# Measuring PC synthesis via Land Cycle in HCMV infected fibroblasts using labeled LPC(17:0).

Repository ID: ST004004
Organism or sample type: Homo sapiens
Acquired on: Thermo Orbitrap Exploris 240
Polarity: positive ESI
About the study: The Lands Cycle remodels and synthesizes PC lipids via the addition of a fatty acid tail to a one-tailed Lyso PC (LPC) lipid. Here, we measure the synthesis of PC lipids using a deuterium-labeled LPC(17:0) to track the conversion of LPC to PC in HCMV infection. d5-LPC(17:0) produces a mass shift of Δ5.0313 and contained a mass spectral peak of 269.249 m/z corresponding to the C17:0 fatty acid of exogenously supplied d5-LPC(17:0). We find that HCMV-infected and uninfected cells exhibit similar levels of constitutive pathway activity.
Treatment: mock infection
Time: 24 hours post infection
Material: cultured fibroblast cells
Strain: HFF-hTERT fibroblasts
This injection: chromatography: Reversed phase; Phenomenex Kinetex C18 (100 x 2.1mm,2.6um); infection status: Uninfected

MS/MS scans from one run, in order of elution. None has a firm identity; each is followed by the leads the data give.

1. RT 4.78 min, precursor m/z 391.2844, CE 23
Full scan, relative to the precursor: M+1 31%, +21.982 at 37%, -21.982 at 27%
391.2838:874(precursor) 313.9839:143 250.0948:159 229.8479:129 157.0496:233(C7H9O4+) 103.0389:1000(C4H7O3+) 57.0336:197(C3H5O+)
-> Ion formula probably C24H39O4+.

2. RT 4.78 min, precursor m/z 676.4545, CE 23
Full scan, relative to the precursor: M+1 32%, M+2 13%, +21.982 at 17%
676.4568:264(precursor) 617.3436:33 184.0733:1000(C5H15NO4P+)
-> Tentatively the lipid PS O-29:2 (C35H66NO9P, [M+H]+).

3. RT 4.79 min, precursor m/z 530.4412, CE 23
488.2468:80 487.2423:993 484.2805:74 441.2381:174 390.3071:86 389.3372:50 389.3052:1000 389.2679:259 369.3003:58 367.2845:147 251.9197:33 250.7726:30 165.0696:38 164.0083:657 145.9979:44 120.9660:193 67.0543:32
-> Ion formula probably C30H60NO6+. A better scan would help confirm this. Much of the strong signal is not assigned to this ion. The spectrum may be mixed.
